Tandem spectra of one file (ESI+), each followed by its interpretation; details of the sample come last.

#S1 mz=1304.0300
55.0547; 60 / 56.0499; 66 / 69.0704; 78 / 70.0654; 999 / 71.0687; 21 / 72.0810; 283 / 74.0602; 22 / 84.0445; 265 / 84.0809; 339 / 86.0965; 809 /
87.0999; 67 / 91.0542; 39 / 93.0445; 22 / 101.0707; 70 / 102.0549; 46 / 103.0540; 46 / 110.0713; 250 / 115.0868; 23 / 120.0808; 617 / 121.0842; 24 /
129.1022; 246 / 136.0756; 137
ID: Small ions: 136.0756 C8H10NO+, 129.1022 C6H13N2O+, 120.0808 C8H10N+, 110.0713 C5H8N3+, 101.0707 C4H9N2O+, 86.0965 C5H12N+, 84.0809 C5H10N+, 84.0445 C4H6NO+, 72.0810 C4H10N+, 70.0654 C4H8N+, 69.0704 C5H9+, 56.0499 C3H6N+, 55.0547 C4H7+. Possible markers: 120.0808 (phenylalanine immonium), 110.0713 (histidine immonium), 86.0965 (leucine or isoleucine immonium). tR 273 s.

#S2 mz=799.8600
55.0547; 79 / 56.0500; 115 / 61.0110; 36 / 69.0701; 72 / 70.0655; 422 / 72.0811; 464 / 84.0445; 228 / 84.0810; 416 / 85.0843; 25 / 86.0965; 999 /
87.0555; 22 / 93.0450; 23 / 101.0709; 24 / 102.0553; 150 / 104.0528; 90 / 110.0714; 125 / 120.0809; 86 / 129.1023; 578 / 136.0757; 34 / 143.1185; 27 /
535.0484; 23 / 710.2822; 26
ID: Small ions: 129.1023 C6H13N2O+, 120.0809 C8H10N+, 110.0714 C5H8N3+, 102.0553 C4H8NO2+, 86.0965 C5H12N+, 84.0810 C5H10N+, 84.0445 C4H6NO+, 72.0811 C4H10N+, 70.0655 C4H8N+, 69.0701 C5H9+, 56.0500 C3H6N+, 55.0547 C4H7+. Possible markers: 86.0965 (leucine or isoleucine immonium), 84.0810 (lysine or pipecolate immonium), 84.0445 (glutamate or glutamine fragment). tR 323 s.

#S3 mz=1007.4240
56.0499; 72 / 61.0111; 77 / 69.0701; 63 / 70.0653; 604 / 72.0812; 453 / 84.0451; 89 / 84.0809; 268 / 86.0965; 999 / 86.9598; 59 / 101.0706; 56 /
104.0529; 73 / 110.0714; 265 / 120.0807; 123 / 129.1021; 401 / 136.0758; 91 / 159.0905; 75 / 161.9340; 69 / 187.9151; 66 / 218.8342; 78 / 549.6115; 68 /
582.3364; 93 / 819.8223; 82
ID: Small ions: 136.0758 C8H10NO+, 129.1021 C6H13N2O+, 120.0807 C8H10N+, 110.0714 C5H8N3+, 101.0706 C4H9N2O+, 86.0965 C5H12N+, 84.0809 C5H10N+, 84.0451 C4H6NO+, 72.0812 C4H10N+, 70.0653 C4H8N+, 69.0701 C5H9+, 56.0499 C3H6N+. Possible markers: 110.0714 (histidine immonium), 86.0965 (leucine or isoleucine immonium), 84.0809 (lysine or pipecolate immonium). tR 335 s.

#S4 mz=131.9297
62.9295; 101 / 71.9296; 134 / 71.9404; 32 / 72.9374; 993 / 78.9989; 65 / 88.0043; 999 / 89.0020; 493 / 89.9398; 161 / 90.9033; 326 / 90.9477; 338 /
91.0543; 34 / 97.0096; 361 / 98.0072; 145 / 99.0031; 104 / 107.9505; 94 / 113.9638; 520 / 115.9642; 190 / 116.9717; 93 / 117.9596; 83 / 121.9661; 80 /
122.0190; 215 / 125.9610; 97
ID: Reads as iron adduct ion (FeC2H3NCl+). tR 351 s.

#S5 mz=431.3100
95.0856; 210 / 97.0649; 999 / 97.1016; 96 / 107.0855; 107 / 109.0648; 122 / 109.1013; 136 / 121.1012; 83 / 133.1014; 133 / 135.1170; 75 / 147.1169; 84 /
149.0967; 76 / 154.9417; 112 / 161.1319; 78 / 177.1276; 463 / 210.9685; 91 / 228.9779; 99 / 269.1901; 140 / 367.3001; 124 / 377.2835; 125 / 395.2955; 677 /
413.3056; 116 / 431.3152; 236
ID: Small ions: 149.0967 C10H13O+, 147.1169 C11H15+, 135.1170 C10H15+, 133.1014 C10H13+, 121.1012 C9H13+, 109.1013 C8H13+, 109.0648 C7H9O+, 107.0855 C8H11+, 97.1016 C7H13+, 97.0649 C6H9O+, 95.0856 C7H11+. tR 373 s.

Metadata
Sample origin: Mus musculus
Acquired on: Q Exactive
Preparation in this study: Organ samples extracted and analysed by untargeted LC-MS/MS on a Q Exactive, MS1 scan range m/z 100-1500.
Sex: female
Data set: ABX 3D Mouse Plates 22-28
Keywords: 3DMouse
Repository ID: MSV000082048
